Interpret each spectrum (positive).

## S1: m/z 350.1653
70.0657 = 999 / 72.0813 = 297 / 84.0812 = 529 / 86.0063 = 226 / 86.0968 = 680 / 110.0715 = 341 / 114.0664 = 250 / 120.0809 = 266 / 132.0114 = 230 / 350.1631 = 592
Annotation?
Low-mass fragments fit 120.0809 C8H10N+, 114.0664 C4H8N3O+, 110.0715 C5H8N3+, 86.0968 C5H12N+, 84.0812 C5H10N+, 72.0813 C4H10N+, 70.0657 C4H8N+. Possible markers: 120.0809 (phenylalanine immonium), 110.0715 (histidine immonium), 86.0968 (leucine or isoleucine immonium). Formula candidates: C16H24N5O2S+ (100% of fragment height). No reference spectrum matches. Elutes at 137 s.

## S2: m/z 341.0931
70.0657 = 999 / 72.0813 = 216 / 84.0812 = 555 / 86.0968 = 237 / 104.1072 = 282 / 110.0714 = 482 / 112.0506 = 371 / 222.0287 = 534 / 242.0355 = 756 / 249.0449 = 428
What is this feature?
Low-mass fragments fit 112.0506 C4H6N3O+, 110.0714 C5H8N3+, 104.1072 C5H14NO+, 86.0968 C5H12N+, 84.0812 C5H10N+, 72.0813 C4H10N+, 70.0657 C4H8N+. Possible markers: 110.0714 (histidine immonium), 104.1072 (choline), 86.0968 (leucine or isoleucine immonium). No confident formula. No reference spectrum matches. Elutes at 21 s.

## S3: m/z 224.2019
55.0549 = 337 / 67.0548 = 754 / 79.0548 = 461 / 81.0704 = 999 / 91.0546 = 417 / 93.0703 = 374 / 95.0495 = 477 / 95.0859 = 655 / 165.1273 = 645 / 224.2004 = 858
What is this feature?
Likely formula C14H25NO ([M+H]+, ion C14H26NO+). Estimated probability 0.71. Elutes at 148 s.
Peak assignments: 224.2004 = C14H26NO+ precursor | 165.1273 = C11H17O+ (C3H9N lost) | 95.0859 = C7H11+ | 95.0495 = C6H7O+ | 93.0703 = C7H9+ | 91.0546 = C7H7+ | 81.0704 = C6H9+ | 79.0548 = C6H7+ | 67.0548 = C5H7+ | 55.0549 = C4H7+

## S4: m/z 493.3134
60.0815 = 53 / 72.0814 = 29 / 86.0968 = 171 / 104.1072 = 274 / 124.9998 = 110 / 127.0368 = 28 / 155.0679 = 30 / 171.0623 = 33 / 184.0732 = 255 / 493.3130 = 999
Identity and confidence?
Low-mass fragments fit 104.1072 C5H14NO+, 86.0968 C5H12N+, 72.0814 C4H10N+, 60.0815 C3H10N+. Possible markers: 104.1072 (choline). No confident formula. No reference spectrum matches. Elutes at 182 s.

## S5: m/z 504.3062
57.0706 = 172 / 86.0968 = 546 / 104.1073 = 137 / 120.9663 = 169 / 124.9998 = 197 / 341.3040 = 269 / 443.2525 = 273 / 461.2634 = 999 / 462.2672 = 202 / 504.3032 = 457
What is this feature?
A weak lead: LPE 18:0, C23H48NO7P, [M+Na]+. Estimated probability 0.53. Elutes at 183 s.
Peak assignments: 504.3032 = C23H48NNaO7P+ precursor | 461.2634 = C21H43NaO7P+ (C2H5N lost) | 443.2525 = C21H41NaO6P+ (C2H7NO lost) | 104.1073 = C5H14NO+ | 86.0968 = C5H12N+ | 57.0706 = C4H9+

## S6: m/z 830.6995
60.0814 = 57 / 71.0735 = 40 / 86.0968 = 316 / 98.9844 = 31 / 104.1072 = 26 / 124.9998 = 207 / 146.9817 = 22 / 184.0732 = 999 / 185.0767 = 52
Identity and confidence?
Probably PC O-40:1, C48H96NO7P, as [M+H]+. Estimated probability 0.89. Elutes at 214 s.
Peak assignments: 184.0732 = C5H15NO4P+ | 124.9998 = C2H6O4P+ | 86.0968 = C5H12N+ | 60.0814 = C3H10N+

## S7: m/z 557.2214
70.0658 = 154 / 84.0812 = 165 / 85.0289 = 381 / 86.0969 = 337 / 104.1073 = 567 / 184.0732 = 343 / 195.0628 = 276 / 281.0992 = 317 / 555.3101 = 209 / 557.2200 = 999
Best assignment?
Low-mass fragments fit 104.1073 C5H14NO+, 86.0969 C5H12N+, 85.0289 C4H5O2+, 84.0812 C5H10N+, 70.0658 C4H8N+. Possible markers: 104.1073 (choline), 84.0812 (lysine or pipecolate immonium), 70.0658 (proline immonium). No confident formula. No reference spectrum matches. Elutes at 160 s.

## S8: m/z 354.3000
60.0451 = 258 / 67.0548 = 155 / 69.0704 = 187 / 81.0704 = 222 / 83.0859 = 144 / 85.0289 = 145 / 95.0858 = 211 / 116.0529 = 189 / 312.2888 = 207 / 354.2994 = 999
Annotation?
Mass differences fit C2H2O to 312.2888. Formula candidates: C21H40NO3+ (75% of fragment height). Top candidate: [M+H]+ of C21H39NO3. Assuming C21H40NO3+: assigned ions: 95.0858 C7H11+, 85.0289 C4H5O2+, 83.0859 C6H11+, 81.0704 C6H9+, 69.0704 C5H9+, 67.0548 C5H7+, 60.0451 C2H6NO+. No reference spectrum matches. Elutes at 202 s.

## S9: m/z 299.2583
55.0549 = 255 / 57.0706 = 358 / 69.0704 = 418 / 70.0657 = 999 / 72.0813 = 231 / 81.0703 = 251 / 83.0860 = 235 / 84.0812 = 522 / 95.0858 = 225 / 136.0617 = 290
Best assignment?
Low-mass fragments fit 95.0858 C7H11+, 84.0812 C5H10N+, 83.0860 C6H11+, 81.0703 C6H9+, 72.0813 C4H10N+, 70.0657 C4H8N+, 69.0704 C5H9+, 57.0706 C4H9+, 55.0549 C4H7+. Possible markers: 84.0812 (lysine or pipecolate immonium), 70.0657 (proline immonium). No confident formula. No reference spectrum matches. Elutes at 60 s.

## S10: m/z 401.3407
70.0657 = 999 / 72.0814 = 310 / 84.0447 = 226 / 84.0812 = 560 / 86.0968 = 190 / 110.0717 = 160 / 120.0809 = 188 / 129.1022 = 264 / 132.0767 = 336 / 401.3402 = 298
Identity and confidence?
Low-mass fragments fit 120.0809 C8H10N+, 86.0968 C5H12N+, 84.0812 C5H10N+, 84.0447 C4H6NO+, 72.0814 C4H10N+, 70.0657 C4H8N+. Possible markers: 120.0809 (phenylalanine immonium), 86.0968 (leucine or isoleucine immonium), 84.0812 (lysine or pipecolate immonium). No confident formula. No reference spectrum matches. Elutes at 39 s.

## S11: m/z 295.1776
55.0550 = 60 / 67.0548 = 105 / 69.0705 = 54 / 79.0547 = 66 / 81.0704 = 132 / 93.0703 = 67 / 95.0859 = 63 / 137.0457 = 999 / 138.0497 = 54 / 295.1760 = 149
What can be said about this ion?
Low-mass fragments fit 95.0859 C7H11+, 93.0703 C7H9+, 81.0704 C6H9+, 79.0547 C6H7+, 69.0705 C5H9+, 67.0548 C5H7+, 55.0550 C4H7+. No confident formula. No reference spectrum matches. Elutes at 149 s.

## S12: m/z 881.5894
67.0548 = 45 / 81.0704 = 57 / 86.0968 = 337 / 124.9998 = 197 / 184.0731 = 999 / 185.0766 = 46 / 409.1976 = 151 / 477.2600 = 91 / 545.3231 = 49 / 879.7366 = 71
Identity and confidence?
Low-mass fragments fit 86.0968 C5H12N+, 81.0704 C6H9+. No confident formula. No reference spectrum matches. Elutes at 243 s.

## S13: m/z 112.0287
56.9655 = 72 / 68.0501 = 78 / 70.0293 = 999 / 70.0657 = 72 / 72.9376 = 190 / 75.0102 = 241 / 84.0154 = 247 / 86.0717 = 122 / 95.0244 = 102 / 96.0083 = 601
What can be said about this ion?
Low-mass fragments fit 96.0083 C4H2NO2+, 95.0244 C4H3N2O+, 70.0293 C3H4NO+. No confident formula. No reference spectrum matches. Elutes at 110 s.

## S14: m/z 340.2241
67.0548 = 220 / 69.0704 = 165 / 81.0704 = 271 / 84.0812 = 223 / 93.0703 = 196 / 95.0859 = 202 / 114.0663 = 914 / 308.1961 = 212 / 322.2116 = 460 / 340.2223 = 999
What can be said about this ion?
Low-mass fragments fit 114.0663 C4H8N3O+, 95.0859 C7H11+, 93.0703 C7H9+, 84.0812 C5H10N+, 81.0704 C6H9+, 69.0704 C5H9+, 67.0548 C5H7+. Possible markers: 84.0812 (lysine or pipecolate immonium). No confident formula. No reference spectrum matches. Elutes at 150 s.

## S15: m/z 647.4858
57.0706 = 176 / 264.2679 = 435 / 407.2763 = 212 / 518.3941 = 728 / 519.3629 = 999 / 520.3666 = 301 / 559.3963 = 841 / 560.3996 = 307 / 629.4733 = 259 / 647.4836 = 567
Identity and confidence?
Formula candidates: C34H67N2O9+ (85% of fragment height). Top candidate: [M+H]+ of C34H66N2O9. Assuming C34H67N2O9+: fragments: 629.4733 C34H65N2O8+, 559.3963 C29H55N2O8+, 519.3629 C26H51N2O8+, 407.2763 C19H39N2O7+, 264.2679 C18H34N+, 57.0706 C4H9+. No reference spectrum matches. Elutes at 231 s.

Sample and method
Organism or sample type: Mus musculus
Mass spectrometer: Q Exactive Plus
Treatment: none (uninfected)
Material: large intestine tissue
Health: uninfected
Intestine segment position: C
Time: 10 days of treatment
Dataset: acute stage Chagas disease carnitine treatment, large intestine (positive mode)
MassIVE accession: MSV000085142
